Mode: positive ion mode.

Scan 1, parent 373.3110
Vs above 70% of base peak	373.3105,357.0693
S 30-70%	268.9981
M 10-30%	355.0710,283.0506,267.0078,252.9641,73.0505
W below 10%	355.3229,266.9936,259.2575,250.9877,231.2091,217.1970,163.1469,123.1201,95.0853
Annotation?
Tentative composition C23H42NaO2+. This ion alone may not settle the call. Much of the strong signal is not assigned to this ion. Eluted at 4.0 min.

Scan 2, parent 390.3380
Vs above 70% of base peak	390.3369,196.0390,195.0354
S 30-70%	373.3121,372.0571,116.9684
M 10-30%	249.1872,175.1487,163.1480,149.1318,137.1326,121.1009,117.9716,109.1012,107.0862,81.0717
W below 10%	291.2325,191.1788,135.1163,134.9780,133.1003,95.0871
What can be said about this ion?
Tentative composition C25H44NO2+. Eluted at 4.0 min.

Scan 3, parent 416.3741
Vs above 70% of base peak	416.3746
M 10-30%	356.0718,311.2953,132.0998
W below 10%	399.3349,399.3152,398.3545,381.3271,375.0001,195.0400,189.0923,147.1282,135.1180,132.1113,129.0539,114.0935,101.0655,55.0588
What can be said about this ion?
Tentative composition C24H50NO4+. Eluted at 4.0 min.

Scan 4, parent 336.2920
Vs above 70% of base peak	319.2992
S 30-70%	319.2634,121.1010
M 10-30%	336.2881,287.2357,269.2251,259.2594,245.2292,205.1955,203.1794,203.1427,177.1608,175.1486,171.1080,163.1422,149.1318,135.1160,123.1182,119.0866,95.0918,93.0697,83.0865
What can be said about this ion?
Ion formula C21H38NO2+; adduct and structure open. This scan alone may not settle the call. Eluted at 4.0 min.

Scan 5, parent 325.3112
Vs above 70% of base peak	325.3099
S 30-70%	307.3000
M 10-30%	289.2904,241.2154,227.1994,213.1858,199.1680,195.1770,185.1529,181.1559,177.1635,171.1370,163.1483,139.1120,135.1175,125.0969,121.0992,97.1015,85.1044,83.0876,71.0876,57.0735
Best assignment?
A weak lead: FA 21:1, C21H40O2, [M+H]+. Eluted at 4.0 min.

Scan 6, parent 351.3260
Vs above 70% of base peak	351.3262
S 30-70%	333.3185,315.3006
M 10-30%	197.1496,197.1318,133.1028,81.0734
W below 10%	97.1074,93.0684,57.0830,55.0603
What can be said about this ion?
Tentative composition C23H43O2+. This scan alone may not settle the call. Eluted at 4.0 min.

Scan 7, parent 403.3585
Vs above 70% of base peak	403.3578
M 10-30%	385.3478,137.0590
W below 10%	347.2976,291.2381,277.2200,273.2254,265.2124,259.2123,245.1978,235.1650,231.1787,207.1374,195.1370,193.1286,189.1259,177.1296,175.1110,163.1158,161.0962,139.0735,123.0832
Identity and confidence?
Ion formula C27H47O2+; adduct and structure open. Eluted at 4.0 min.

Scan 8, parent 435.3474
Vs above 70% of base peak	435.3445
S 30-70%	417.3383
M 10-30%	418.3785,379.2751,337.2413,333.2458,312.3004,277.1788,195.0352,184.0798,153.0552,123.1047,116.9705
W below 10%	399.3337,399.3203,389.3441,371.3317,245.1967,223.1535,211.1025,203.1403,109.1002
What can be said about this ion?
Neutral losses: H2O to 417.3383, CH2O2 + H2O to 371.3317. Low-mass fragments fit 153.0552 C8H9O3+. Eluted at 4.1 min.

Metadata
Organism or sample type: Rattus norvegicus
Sample metadata: method: QTOF positive mode; material: mammary gland fat pad
Title: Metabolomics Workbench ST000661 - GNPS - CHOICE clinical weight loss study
Tags: Metabolomics Workbench, ST000661, MS analysis
MassIVE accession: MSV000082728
